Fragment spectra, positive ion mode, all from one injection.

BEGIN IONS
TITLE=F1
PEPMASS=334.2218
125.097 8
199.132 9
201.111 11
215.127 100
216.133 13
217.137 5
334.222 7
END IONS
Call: Formula candidates: C16H32NO6+ (score 0.62, explains 77%). Assuming C16H32NO6+: main product ions: 215.127 C11H19O4+, 201.111 C10H17O4+, 199.132 C11H19O3+, 125.097 C8H13O+. Elutes at 215 s.

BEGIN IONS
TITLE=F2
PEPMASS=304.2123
97.101 4
107.083 4
125.097 12 C8H13O+
135.081 2
153.089 2
155.107 3
171.101 4
189.108 2
199.130 2
215.128 100 C11H19O4+
216.132 12
217.142 4
238.172 2
304.212 5 C15H30NO5+ (precursor)
END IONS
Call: Ion C15H30NO5+, likely [M]+ of C15H30NO5; structure open. Confidence 0.79. Elutes at 218 s.
Structure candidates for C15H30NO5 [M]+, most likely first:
C[N+](C)(CCO)CCOC(=O)CCCCCCCC(=O)O (in silico), p=0.18
not listed, p=0.82

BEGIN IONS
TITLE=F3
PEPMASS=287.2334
109.102 4 C8H13+
127.112 19 C8H15O+
128.116 3
169.120 2
184.170 100 C11H22NO+
185.173 15
END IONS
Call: Likely carboxymethyl-dimethyl-[3-(octanoylamino)propyl]azanium, CCCCCCCC(=O)NCCC[N+](C)(C)CC(=O)[O-] (C15H30N2O3, [M+H]+). Confidence 0.82. Elutes at 261 s.
Structure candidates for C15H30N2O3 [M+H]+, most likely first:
carboxymethyl-dimethyl-[3-(octanoylamino)propyl]azanium, CCCCCCCC(=O)NCCC[N+](C)(C)CC(=O)[O-], p=0.82
not listed, p=0.18

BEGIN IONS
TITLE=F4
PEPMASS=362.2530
93.073 1
107.087 1
109.102 1
111.115 1
135.117 11 C10H15+
136.121 1
153.128 3
181.124 2
225.146 2
243.159 100 C13H23O4+
244.163 14
245.166 2
362.253 10 C18H36NO6+ (precursor)
END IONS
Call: Ion formula probably C18H36NO6+. Another ion of the same compound would help confirm this. Confidence 0.67. Elutes at 266 s.

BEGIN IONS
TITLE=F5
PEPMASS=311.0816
92.051 5 C6H6N+
108.045 40 C6H6NO+
109.045 2
110.038 3
124.050 3
125.060 2
127.052 3
139.046 2
141.052 6
154.061 14 C6H8N3O2+
155.069 9 C8H11O3+
156.012 32 C6H6NO2S+
156.078 100 C6H10N3O2+
157.046 3
157.081 6
173.058 13
218.024 9 C6H8N3O4S+
230.078 5
245.104 12 C12H13N4O2+
311.081 22 C12H15N4O4S+ (precursor)
END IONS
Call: Likely Sulfadimethoxine, COc1cc(NS(=O)(=O)c2ccc(N)cc2)nc(OC)n1 (C12H14N4O4S, [M+H]+). Likely class: Benzene and substituted derivatives. Confidence 0.78. Elutes at 277 s.
Structure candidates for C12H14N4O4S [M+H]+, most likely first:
Sulfadimethoxine, COc1cc(NS(=O)(=O)c2ccc(N)cc2)nc(OC)n1, p=0.78
sulphamoprine, COc1cc(OC)nc(NS(=O)(=O)c2ccc(N)cc2)n1, p=0.09
Sulfadoxine, COc1ncnc(NS(=O)(=O)c2ccc(N)cc2)c1OC, p=0.05
not listed, p=0.08

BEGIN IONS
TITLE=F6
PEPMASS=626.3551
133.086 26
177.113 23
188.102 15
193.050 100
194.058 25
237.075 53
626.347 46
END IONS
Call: Formula candidates: C32H52NO11+ (score 0.13, explains 100%). Elutes at 286 s.

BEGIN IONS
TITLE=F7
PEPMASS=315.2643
95.087 2
137.131 2
155.142 14 C10H19O+
156.147 2
212.201 100 C13H26NO+
213.204 12
214.209 1
END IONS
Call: Tentatively 2-[3-(decanoylamino)propyl-dimethylazaniumyl]acetate, CCCCCCCCCC(=O)NCCC[N+](C)(C)CC(=O)[O-] (C17H34N2O3, [M+H]+). Confidence 0.54. Elutes at 319 s.
Structure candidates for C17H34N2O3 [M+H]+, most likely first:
2-[3-(decanoylamino)propyl-dimethylazaniumyl]acetate, CCCCCCCCCC(=O)NCCC[N+](C)(C)CC(=O)[O-], p=0.54
not listed, p=0.46

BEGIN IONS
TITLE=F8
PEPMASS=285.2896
109.100 11 C8H13+
183.175 7 C12H23O+
214.254 5 C14H32N+
240.231 100 C15H30NO+
241.236 19
END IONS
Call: [M+H]+ of C17H36N2O; a weak lead is N-[3-(Dimethylamino)propyl]dodecanamide, CCCCCCCCCCCC(=O)NCCCN(C)C or something close to it. Confidence 0.53. Elutes at 373 s.
Structure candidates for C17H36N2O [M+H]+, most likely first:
N-[3-(Dimethylamino)propyl]dodecanamide, CCCCCCCCCCCC(=O)NCCCN(C)C, p=0.38
N-[2-(dimethylamino)ethyl]tridecanamide, CCCCCCCCCCCCC(=O)NCCN(C)C, p=0.23
N-[3-(ethylamino)propyl]dodecanamide, CCCCCCCCCCCC(=O)NCCCNCC, p=0.08
not listed, p=0.31

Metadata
Species named by the depositors: Homo sapiens
Instrument: maXis
Material: child mattress dust
Health: no asthma
Data set: Mattress Dust
Keywords: asthma
